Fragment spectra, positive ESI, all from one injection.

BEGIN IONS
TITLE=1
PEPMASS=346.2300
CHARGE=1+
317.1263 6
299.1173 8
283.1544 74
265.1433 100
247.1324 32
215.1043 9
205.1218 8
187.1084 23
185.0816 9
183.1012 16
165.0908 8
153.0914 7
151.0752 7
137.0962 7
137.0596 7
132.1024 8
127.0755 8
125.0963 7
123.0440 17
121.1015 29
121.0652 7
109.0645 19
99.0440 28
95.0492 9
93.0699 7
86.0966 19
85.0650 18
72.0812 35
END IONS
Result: Low-mass fragments fit 132.1024 C6H14NO2+, 121.0652 C8H9O+, 93.0699 C7H9+, 86.0966 C5H12N+, 85.0650 C5H9O+, 72.0812 C4H10N+. Retention time: 2.0 min.

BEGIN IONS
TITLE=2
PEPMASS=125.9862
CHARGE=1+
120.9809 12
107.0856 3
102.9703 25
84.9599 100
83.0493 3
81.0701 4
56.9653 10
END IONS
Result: Likely calcium adduct ion: CaC3H4NO2+. Retention time: 2.0 min.

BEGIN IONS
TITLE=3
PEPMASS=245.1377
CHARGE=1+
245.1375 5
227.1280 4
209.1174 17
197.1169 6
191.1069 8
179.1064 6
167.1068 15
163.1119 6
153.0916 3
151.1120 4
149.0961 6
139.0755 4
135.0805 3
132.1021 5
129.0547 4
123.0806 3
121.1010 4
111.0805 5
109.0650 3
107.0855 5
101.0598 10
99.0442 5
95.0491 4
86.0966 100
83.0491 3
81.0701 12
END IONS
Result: Losses from the precursor: 2 H2O to 209.1174. Low-mass fragments fit 86.0966 C5H12N+, 81.0701 C6H9+. Retention time: 2.0 min.

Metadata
Organism or sample type: Homo sapiens
Instrument: Q Exactive
Preparation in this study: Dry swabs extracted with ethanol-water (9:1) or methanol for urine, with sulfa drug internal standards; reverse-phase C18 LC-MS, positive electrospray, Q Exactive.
Material: vagina
Extract: ethanol-water (9:1)
Clinical group: healthy
Method: C18 positive ESI, Q Exactive
Project: Amerindians UrbanizationGradient
